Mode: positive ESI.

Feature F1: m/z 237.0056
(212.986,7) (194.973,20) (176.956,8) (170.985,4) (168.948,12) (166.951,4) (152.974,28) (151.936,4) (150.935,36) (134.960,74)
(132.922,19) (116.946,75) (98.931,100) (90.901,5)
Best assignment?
Reads as inorganic or metal-containing ion. Estimated probability 0.80. Retention 0.1 min.

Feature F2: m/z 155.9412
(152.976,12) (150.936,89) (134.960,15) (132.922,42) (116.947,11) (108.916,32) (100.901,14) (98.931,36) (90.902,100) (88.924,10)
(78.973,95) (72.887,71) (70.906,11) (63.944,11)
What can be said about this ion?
Reads as inorganic or metal-containing ion. Estimated probability 0.80. Retention 0.1 min.

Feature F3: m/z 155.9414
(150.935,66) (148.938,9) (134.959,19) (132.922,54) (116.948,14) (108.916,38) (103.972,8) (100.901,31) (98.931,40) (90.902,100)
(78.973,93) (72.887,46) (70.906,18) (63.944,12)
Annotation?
Reads as inorganic or metal-containing ion. Estimated probability 0.80. Retention 0.2 min.

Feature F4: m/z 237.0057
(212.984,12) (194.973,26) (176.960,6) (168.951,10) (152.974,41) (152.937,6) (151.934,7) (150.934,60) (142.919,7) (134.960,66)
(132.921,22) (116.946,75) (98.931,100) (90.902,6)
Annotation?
Reads as inorganic or metal-containing ion. Estimated probability 0.80. Retention 0.2 min.

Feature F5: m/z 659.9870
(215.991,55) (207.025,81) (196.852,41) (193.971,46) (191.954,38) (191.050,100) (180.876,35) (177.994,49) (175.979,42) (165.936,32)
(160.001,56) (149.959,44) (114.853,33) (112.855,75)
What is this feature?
Reads as inorganic or metal-containing ion. A better scan would help confirm this. Estimated probability 0.78. Retention 0.2 min.

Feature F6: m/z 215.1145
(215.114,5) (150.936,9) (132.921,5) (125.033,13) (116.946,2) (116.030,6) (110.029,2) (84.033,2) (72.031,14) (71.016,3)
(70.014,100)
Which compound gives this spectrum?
Reads as inorganic or metal-containing ion. A better scan would help confirm this. Estimated probability 0.71. Retention 0.4 min.

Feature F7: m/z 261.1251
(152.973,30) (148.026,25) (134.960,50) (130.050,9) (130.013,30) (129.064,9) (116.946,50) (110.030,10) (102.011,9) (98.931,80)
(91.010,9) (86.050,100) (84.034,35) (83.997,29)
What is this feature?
No confident match or formula. Retention 0.5 min.

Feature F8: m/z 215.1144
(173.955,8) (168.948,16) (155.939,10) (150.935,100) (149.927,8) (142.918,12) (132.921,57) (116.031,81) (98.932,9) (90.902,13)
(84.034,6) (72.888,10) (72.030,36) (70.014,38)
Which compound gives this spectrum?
Reads as inorganic or metal-containing ion. A better scan would help confirm this. Estimated probability 0.78. Retention 0.6 min.

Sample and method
Source: Paenibacillus peoriae
Instrument: impact HD
Sample: medium: DSMZ medium 830; extract: water; setting: growth temperature 28 C; strain: DSM 8320
Data set: Untargeted LC-MS/MS bacterial exometabolome
